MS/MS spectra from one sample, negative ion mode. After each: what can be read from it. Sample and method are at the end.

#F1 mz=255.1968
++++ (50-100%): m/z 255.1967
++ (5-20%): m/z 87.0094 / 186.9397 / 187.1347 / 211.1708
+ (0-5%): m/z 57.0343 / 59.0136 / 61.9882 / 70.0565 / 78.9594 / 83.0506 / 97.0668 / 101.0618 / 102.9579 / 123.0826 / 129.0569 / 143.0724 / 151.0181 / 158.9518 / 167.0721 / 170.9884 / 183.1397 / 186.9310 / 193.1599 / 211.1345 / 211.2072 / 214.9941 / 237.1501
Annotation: Neutral losses: C5H8 to 187.1347. Ranked ion formulas (unconfirmed): C15H27O3- 0.68. If C15H27O3-: assigned ions: 211.2072 C14H27O-, 211.1708 C13H23O2-, 211.1345 C12H19O3-, 193.1599 C13H21O-, 187.1347 C10H19O3-, 183.1397 C11H19O2-, 143.0724 C7H11O3-, 123.0826 C8H11O-, 101.0618 C5H9O2-, 97.0668 C6H9O-, 87.0094 C3H3O3-, 83.0506 C5H7O-, 59.0136 C2H3O2-, 57.0343 C3H5O-. The spectrum may be mixed. Retention time: 2.4 min. Collision energy 30.

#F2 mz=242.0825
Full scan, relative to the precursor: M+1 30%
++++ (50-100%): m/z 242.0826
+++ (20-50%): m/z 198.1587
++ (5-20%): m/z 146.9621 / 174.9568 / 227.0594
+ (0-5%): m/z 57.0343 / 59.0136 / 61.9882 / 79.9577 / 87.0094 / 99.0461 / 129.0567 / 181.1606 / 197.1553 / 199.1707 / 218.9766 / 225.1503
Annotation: Tentative composition C14H12NO3-. Retention time: 2.4 min. Collision energy 30.

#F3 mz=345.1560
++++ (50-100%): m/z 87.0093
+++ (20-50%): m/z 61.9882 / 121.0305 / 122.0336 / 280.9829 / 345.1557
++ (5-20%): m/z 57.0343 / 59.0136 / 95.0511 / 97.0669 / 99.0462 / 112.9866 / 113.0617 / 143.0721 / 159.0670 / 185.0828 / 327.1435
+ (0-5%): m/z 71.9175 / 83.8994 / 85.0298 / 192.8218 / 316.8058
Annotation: Tentative composition C16H25O8-. This ion alone may not settle the call. The spectrum may be mixed. Retention time: 2.4 min. Collision energy 30.
Peaks:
- 345.1557: C16H25O8- precursor
- 185.0828: C9H13O4-
- 159.0670: C7H11O4-
- 143.0721: C7H11O3-
- 121.0305: C7H5O2-
- 113.0617: C6H9O2-
- 99.0462: C5H7O2-
- 97.0669: C6H9O-
- 95.0511: C6H7O-
- 87.0093: C3H3O3-
- 85.0298: C4H5O2-
- 59.0136: C2H3O2-
- 57.0343: C3H5O-

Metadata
Sample origin: Homo sapiens
Instrument: Thermo Q Exactive Orbitrap
Preparation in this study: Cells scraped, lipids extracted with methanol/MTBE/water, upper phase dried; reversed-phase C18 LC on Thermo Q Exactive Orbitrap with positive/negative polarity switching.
Run details: material: pancreatic cancer cells; strain: MiaPaCa-2; extract: methanol/MTBE/water lipid extraction (upper MTBE phase); chromatography: Reversed phase; Cadenza CD-C18 HPLC column (3.0 μm) 2.0 mm i.d. x 150 mm length (Imtakt, CD025)
Project: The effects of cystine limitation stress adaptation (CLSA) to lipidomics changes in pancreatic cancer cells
